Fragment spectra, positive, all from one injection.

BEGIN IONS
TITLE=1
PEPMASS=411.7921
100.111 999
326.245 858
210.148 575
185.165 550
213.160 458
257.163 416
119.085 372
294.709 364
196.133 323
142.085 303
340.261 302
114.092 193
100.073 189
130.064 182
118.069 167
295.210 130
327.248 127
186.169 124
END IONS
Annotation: Fragments with one fitting formula: 100.111 C6H14N+. RT 8.8 min.

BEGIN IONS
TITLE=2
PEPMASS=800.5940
326.244 999
439.327 349
453.343 221
566.427 207
340.259 199
327.247 183
213.160 156
210.149 127 C12H20NO2+
196.133 93 C11H18NO2+
440.331 87
567.430 65
185.165 65 C10H21N2O+
679.510 57
454.346 55
227.175 40 C12H23N2O2+
END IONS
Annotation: C44H78N7O6+; most likely C44H77N7O6 as [M+H]+. No structure assigned. RT 8.8 min.
Candidates for C44H77N7O6 [M+H]+, with the chance of each: Rhabdopeptide 5, CNC(CC(C)C)C(=O)N(C)C(C(=O)NC(C(=O)N(C)C(C(=O)N(C)C(C(=O)N(C)C(C(=O)NCCc1ccccc1)C(C)C)C(C)C)C(C)C)C(C)C)C(C)C, p=0.15; CNC(CC(C)C)C(=O)NC(C(=O)N(C)C(C(=O)N(C)C(C(=O)N(C)C(C(=O)N(C)C(C(=O)NCCc1ccccc1)C(C)C)C(C)C)C(C)C)C(C)C)C(C)C, p=0.05; CC(C)C(NC(=O)C(C(C)C)N(C)C)C(=O)N(C)C(C(=O)N(C)C(C(=O)N(C)C(C(=O)N(C)C(C(=O)NCCc1ccccc1)C(C)C)C(C)C)C(C)C)C(C)C (in silico), p=0.05; other, p=0.75

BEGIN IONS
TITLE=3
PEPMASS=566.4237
210.149 999 C12H20NO2+
326.244 991 C17H32N3O3+
566.427 502 C30H56N5O5+ precursor
340.259 501 C18H34N3O3+
196.133 445 C11H18NO2+
453.344 303
100.111 267 C6H14N+
213.161 248
142.086 204
327.248 155
185.165 149 C10H21N2O+
211.153 139
227.175 124 C12H23N2O2+
439.327 118
156.102 109 C8H14NO2+
114.091 97 C6H12NO+
341.263 87
199.182 68
END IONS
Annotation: Tentative composition C30H56N5O5+. RT 8.7 min.

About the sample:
Species: Photorhabdus or Xenorhabdus
Mass spectrometer: impact
Preparation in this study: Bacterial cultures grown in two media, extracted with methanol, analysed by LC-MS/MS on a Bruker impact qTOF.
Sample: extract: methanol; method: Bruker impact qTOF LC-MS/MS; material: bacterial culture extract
Study: PhotoXeno Thai screen
Tags: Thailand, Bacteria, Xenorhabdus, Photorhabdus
